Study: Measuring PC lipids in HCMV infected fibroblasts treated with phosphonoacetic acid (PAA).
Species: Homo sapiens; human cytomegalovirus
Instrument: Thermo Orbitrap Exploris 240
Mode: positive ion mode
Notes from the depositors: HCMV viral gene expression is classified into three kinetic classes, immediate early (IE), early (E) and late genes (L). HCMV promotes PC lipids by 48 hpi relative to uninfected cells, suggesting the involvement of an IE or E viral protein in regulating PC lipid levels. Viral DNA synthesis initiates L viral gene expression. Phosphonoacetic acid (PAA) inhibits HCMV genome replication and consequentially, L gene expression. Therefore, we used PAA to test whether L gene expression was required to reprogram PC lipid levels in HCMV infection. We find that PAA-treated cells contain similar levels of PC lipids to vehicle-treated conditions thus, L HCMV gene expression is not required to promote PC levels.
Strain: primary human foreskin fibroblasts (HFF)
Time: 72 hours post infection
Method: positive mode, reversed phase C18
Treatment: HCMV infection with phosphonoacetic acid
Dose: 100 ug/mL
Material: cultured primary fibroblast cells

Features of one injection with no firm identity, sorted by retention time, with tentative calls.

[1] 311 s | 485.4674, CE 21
79.8984 <15>
102.1275 <100> C6H16N+
170.8807 <13>
384.3448 <17>
406.2251 <14>
419.7943 <14>
485.4659 <23> C29H61N2O3+ (precursor)
Result: Ion formula probably C29H61N2O3+. A better scan would help confirm this.

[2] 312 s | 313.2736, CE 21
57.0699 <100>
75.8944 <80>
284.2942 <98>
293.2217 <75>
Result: Ion formula C19H37O3+; adduct and structure open. Much of the strong signal is not assigned to this ion.

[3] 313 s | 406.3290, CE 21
68.9987 <3>
70.9455 <3>
71.9499 <2>
153.0858 <3>
311.3260 <3>
360.3241 <27> C22H43NNaO+ (loss of CH2O2)
366.2465 <3>
406.3289 <100> C23H45NNaO3+ (precursor)
Result: Ion formula probably C23H45NNaO3+. A better scan would help confirm this.

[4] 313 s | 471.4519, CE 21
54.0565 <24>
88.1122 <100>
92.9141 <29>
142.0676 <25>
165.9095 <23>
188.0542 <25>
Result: Tentative formulas, best first: C28H59N2O3+ 0.09.

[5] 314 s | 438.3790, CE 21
66.0606 <22>
85.9850 <22>
89.0597 <47>
107.9668 <33>
133.0860 <52>
137.8257 <28>
144.8837 <22>
180.1736 <21>
239.1498 <100> C10H23O6+
297.7874 <21>
438.3797 <57> C23H52NO6+ (precursor)
Result: Likely formula C23H48O6 ([M+NH4]+, ion C23H52NO6+). Likely class: Organooxygen compounds. A better scan would help confirm this.
Chance of each structure for C23H48O6 [M+NH4]+: 2-[2-[2-[2-(2-tridecoxyethoxy)ethoxy]ethoxy]ethoxy]ethanol, CCCCCCCCCCCCCOCCOCCOCCOCCOCCO 0.18; not listed 0.82

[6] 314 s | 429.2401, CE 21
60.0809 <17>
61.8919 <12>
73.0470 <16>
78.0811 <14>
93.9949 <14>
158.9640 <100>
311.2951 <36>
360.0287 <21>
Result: Likely siloxane background ion. A better scan would help confirm this.

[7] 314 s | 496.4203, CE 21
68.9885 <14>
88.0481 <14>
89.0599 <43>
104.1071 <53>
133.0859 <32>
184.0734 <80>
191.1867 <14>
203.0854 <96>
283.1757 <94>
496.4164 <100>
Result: No confident match or formula.

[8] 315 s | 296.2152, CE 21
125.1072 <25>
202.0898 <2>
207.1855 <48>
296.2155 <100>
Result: Tentative formulas, best first: C16H30N3S+ 0.60. Under C16H30N3S+: fragment formulas: 207.1855 C13H23N2+, 125.1072 C7H13N2+.

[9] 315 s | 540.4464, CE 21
89.0596 <25>
111.8611 <9>
115.9362 <12>
133.0862 <30>
177.1126 <13>
190.0743 <11>
205.8480 <11>
260.7089 <11>
327.2019 <29> C14H31O8+
406.2465 <14>
516.3932 <12>
540.4469 <100> C28H62NO8+ (precursor)
Result: [M+NH4]+ of C28H58O8; a weak lead is CCCCCCCCCCCCCCOCCOCCOCCOCCOCCOCCOCCO or something close to it.
Chance of each structure for C28H58O8 [M+NH4]+: CCCCCCCCCCCCCCOCCOCCOCCOCCOCCOCCOCCO 0.57; not listed 0.43

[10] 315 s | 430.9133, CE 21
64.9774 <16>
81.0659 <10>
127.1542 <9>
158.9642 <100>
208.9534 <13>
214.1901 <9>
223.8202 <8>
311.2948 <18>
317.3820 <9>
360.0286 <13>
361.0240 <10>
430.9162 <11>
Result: Likely inorganic or metal-containing ion. The spectrum may be mixed.

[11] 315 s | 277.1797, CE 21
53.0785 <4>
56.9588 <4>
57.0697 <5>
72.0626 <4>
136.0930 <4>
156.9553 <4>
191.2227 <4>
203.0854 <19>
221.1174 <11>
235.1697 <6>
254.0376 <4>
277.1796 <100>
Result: Ion formula C17H25O3+; adduct and structure open. A better scan would help confirm this.

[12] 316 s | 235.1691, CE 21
179.1064 <2> C11H15O2+ (loss of C4H8)
195.9685 <1>
235.1691 <100> C15H23O2+ (precursor)
Result: Likely formula C15H22O2 ([M+H]+, ion C15H23O2+). A better scan would help confirm this.
Chance of each structure for C15H22O2 [M+H]+: 3,5-Ditert-butyl-4-hydroxybenzaldehyde, CC(C)(C)c1cc(C=O)cc(C(C)(C)C)c1O 0.37; not listed 0.63

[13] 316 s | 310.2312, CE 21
97.9831 <3>
125.1075 <18> C7H13N2+
132.8235 <3>
207.1856 <34> C13H23N2+
228.2317 <4>
310.2311 <100> C17H32N3S+ (precursor)
Result: Ion formula probably C17H32N3S+.

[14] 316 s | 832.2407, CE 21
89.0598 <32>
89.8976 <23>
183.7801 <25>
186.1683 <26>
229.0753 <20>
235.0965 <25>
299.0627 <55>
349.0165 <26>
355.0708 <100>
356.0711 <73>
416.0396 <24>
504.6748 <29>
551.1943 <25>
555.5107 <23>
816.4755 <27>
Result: Likely siloxane background ion. A better scan would help confirm this.

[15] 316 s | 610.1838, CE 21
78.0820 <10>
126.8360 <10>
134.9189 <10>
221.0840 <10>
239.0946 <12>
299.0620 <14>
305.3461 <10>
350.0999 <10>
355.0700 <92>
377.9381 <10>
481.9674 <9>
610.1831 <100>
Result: Likely siloxane background ion. A better scan would help confirm this.

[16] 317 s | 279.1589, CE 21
57.0699 <6> C4H9+
71.0855 <7> C5H11+
149.0233 <100> C8H5O3+
167.0339 <34> C8H7O4+
279.1588 <5> C16H23O4+ (precursor)
Result: [M+H]+ of C16H22O4; best candidate, uncertain: MEHP, CCCCC(CC)COC(=O)c1ccccc1C(=O)O. Likely class: Benzene and substituted derivatives.
Chance of each structure for C16H22O4 [M+H]+: MEHP, CCCCC(CC)COC(=O)c1ccccc1C(=O)O 0.67; Octyl hydrogen phthalate, CCCCCCCCOC(=O)c1ccccc1C(=O)O 0.04; not listed 0.29
